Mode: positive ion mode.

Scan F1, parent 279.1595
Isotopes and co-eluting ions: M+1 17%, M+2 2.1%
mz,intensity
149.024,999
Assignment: [M+H]+ of C16H22O4; a weak lead is Dibutyl phthalate, CCCCOC(=O)c1ccccc1C(=O)OCCCC or something close to it. Class: Benzene and substituted derivatives. Retention 7.7 min. CE 30.
Chance of each structure for C16H22O4 [M+H]+: Dibutyl phthalate, CCCCOC(=O)c1ccccc1C(=O)OCCCC, p=48%; Diisobutyl phthalate, CC(C)COC(=O)c1ccccc1C(=O)OCC(C)C, p=7%; Octyl hydrogen phthalate, CCCCCCCCOC(=O)c1ccccc1C(=O)O, p=5%; MEHP, CCCCC(CC)COC(=O)c1ccccc1C(=O)O, p=4%; other, p=36%
Peak formulas, by exact mass: 149.024 C8H5O3+

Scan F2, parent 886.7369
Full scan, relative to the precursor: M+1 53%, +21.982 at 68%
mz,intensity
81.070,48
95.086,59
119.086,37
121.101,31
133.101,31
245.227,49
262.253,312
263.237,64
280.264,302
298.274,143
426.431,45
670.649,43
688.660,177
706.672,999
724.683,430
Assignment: A weak lead: HexCer 45:1;O4, C51H99NO10, [M+H]+. Retention 7.7 min. CE 30.
Peak formulas, by exact mass: 724.683 C45H90NO5+; 706.672 C45H88NO4+; 688.660 C45H86NO3+; 426.431 C27H56NO2+; 298.274 C18H36NO2+; 280.264 C18H34NO+; 263.237 C18H31O+; 262.253 C18H32N+; 245.227 C18H29+; 95.086 C7H11+; 81.070 C6H9+

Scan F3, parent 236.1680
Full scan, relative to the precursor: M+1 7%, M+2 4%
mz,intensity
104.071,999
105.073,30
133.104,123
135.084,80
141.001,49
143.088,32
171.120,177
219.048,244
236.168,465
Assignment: Formula candidates: C11H26NO2S+ (score 0.88, explains 71%). Assuming C11H26NO2S+: main product ions: 171.120 C10H19S+, 135.084 C6H15OS+, 133.104 C7H17S+, 104.071 C4H10NO2+. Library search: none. Retention 7.7 min. CE 30.

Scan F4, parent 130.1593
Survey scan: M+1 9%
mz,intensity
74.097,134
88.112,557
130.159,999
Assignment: The ion is C8H20N+. Class: Organonitrogen compounds. Retention 7.7 min. CE 30.
Peak formulas, by exact mass: 130.159 C8H20N+ (precursor); 88.112 C5H14N+ (loss of C3H6); 74.097 C4H12N+ (loss of C4H8)

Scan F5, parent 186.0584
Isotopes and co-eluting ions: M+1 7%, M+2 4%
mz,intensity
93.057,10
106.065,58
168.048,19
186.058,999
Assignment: Tentative composition C8H12NO2S+. This spectrum alone may not be enough to confirm it. Retention 7.7 min. CE 30.
Peak formulas, by exact mass: 186.058 C8H12NO2S+ (precursor); 168.048 C8H10NOS+ (loss of H2O); 106.065 C7H8N+ (loss of CH4O2S); 93.057 C6H7N+•

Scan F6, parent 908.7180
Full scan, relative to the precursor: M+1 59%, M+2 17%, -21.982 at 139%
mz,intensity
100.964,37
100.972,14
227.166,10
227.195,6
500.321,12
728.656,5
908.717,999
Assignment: The ion is C51H99NNaO10+. Retention 7.7 min. CE 30.

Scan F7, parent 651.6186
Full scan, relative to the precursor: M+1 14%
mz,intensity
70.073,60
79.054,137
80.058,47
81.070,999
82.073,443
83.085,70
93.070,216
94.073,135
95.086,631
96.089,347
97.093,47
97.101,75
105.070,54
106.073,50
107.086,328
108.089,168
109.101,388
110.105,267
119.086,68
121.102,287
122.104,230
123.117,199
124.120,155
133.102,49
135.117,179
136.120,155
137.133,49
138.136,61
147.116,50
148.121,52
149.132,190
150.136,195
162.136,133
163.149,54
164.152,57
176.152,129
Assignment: Low-mass fragments fit 149.132 C11H17+, 135.117 C10H15+, 123.117 C9H15+, 119.086 C9H11+, 109.101 C8H13+, 107.086 C8H11+, 105.070 C8H9+, 97.101 C7H13+, 95.086 C7H11+, 93.070 C7H9+, 83.085 C6H11+, 81.070 C6H9+, 79.054 C6H7+. No formula scored well. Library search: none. Retention 7.7 min. CE 30.

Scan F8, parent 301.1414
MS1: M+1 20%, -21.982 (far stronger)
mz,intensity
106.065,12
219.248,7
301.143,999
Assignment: Tentative composition C16H22NaO4+. This scan alone may not settle the call. Retention 7.8 min. CE 30.

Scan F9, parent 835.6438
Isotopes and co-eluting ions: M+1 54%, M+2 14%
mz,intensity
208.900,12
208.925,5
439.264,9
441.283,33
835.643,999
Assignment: [M+Na]+ of C51H88O7; a weak lead is 16:0-Glc-Stigmasterol, CCCCCCCCCCCCCCCC(=O)OCC1OC(OC2CCC3(C)C(=CCC4C3CCC3(C)C(C(C)C=CC(CC)C(C)C)CCC43)C2)C(O)C(O)C1O or something close to it. Retention 7.8 min. CE 30.
Peak formulas, by exact mass: 835.643 C51H88NaO7+ (precursor); 441.283 C22H42NaO7+

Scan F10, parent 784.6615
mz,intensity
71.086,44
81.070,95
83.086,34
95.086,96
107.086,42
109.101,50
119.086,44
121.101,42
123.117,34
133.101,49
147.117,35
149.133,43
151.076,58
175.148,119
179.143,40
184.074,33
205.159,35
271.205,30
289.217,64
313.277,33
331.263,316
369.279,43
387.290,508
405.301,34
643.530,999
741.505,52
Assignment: Low-mass fragments fit 151.076 C9H11O2+, 95.086 C7H11+, 81.070 C6H9+. No formula scored well. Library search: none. The spectrum may be mixed. Retention 7.8 min. CE 30.

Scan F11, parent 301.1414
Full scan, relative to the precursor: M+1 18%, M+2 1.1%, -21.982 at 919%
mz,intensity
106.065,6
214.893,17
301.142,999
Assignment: The ion is C16H22NaO4+. This ion alone may not settle the call. Retention 7.8 min. CE 30.

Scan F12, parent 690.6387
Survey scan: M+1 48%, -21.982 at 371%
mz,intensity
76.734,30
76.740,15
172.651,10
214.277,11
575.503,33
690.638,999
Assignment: The ion is C42H85NNaO4+. This ion alone may not settle the call. Retention 7.9 min. CE 30.

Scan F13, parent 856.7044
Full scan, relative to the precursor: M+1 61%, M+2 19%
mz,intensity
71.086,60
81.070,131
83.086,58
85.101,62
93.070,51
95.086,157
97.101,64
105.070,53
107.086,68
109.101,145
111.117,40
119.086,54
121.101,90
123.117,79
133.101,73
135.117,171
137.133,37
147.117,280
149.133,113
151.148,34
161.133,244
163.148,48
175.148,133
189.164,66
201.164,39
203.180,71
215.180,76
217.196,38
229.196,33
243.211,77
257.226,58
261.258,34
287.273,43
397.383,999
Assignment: [M+NH4]+ of C53H90O7; a weak lead is CCCCCCC=CCC=CCCCCCCC(=O)OCC1OC(OC2CCC3(C)C(=CCC4C3CCC3(C)C(C(C)CCC(CC)C(C)C)CCC43)C2)C(O)C(O)C1O or something close to it. Class: Steroids and steroid derivatives. Retention 7.9 min. CE 30.
Chance of each structure for C53H90O7 [M+NH4]+: CCCCCCC=CCC=CCCCCCCC(=O)OCC1OC(OC2CCC3(C)C(=CCC4C3CCC3(C)C(C(C)CCC(CC)C(C)C)CCC43)C2)C(O)C(O)C1O, p=21%; CCCCCC=CCC=CCCCCCCCC(=O)OC1C(O)C(CO)OC(OC2CCC3(C)C(=CCC4C3CCC3(C)C(C(C)CCC(CC)C(C)C)CCC43)C2)C1O, p=5%; other, p=74%
Peak formulas, by exact mass: 397.383 C29H49+; 287.273 C21H35+; 257.226 C19H29+; 243.211 C18H27+; 215.180 C16H23+; 203.180 C15H23+; 189.164 C14H21+; 175.148 C13H19+; 163.148 C12H19+; 161.133 C12H17+; 149.133 C11H17+; 147.117 C11H15+; 135.117 C10H15+; 133.101 C10H13+; 123.117 C9H15+; 119.086 C9H11+; 111.117 C8H15+; 109.101 C8H13+; 107.086 C8H11+; 105.070 C8H9+; 97.101 C7H13+; 95.086 C7H11+; 93.070 C7H9+; 85.101 C6H13+; 83.086 C6H11+; 81.070 C6H9+; 71.086 C5H11+

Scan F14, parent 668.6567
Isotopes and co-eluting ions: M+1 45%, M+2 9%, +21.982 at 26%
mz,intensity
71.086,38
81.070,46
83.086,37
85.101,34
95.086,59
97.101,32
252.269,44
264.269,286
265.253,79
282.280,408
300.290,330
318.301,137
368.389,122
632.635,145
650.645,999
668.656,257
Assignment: Probably Cer 42:0;O3, C42H85NO4, as [M+H]+. Retention 7.9 min. CE 30.
Peak formulas, by exact mass: 668.656 C42H86NO4+ (precursor); 650.645 C42H84NO3+ (loss of H2O); 632.635 C42H82NO2+ (loss of 2 H2O); 368.389 C24H50NO+; 318.301 C18H40NO3+; 300.290 C18H38NO2+; 282.280 C18H36NO+; 265.253 C18H33O+; 264.269 C18H34N+; 252.269 C17H34N+; 95.086 C7H11+; 81.070 C6H9+

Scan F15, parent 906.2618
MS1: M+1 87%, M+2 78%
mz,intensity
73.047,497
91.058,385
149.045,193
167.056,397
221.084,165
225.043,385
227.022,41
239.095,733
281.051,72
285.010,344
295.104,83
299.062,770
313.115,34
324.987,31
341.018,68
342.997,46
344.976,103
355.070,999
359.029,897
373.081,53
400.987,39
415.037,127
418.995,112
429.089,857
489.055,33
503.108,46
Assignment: Reads as siloxane background ion. Retention 7.9 min. CE 30.

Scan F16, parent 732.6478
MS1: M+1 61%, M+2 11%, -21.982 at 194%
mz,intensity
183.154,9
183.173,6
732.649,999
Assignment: The ion is C44H87NNaO5+. This ion alone may not settle the call. Retention 7.9 min. CE 30.

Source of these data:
Species: Arabidopsis thaliana
Instrument: Thermo Q Exactive HF hybrid Orbitrap
Run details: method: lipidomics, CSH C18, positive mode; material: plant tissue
Dataset: Arabidopsis Nit1 knockout metabolomics
